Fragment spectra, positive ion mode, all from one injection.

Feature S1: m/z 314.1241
79.0555 71
81.0704 522 C6H9+
85.0290 420 C4H5O2+
97.0299 194
102.0918 257 C5H12NO+
123.1180 66 C9H15+
127.0406 150
145.0510 71
152.0707 999 C8H10NO2+
153.0760 65
166.0879 77
194.0842 244
216.1263 199
218.0839 61
Assignment: Tentative composition C14H20NO7+. This ion alone may not settle the call. (p = 0.59). Eluted at 55 s.

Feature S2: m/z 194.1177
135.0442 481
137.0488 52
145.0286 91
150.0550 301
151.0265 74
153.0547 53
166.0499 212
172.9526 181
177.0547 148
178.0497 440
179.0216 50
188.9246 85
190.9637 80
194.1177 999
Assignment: Composition C11H16NO2+; not identified further. Eluted at 55 s.

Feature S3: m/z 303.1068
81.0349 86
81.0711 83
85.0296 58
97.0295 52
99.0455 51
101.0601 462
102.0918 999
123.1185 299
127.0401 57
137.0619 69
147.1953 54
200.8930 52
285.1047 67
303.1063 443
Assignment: Tentative composition C13H19O8+. This ion alone may not settle the call. Eluted at 56 s.

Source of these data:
Species: Zea mays
Mass spectrometer: Q-Exactive
Study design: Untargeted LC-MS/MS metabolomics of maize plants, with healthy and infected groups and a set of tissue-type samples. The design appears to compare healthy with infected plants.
Sample: method: Q-Exactive LC-MS/MS; health: healthy
Dataset: 3D-Maize I
Keywords: Maize, Metabolomics, LC-MS/MS
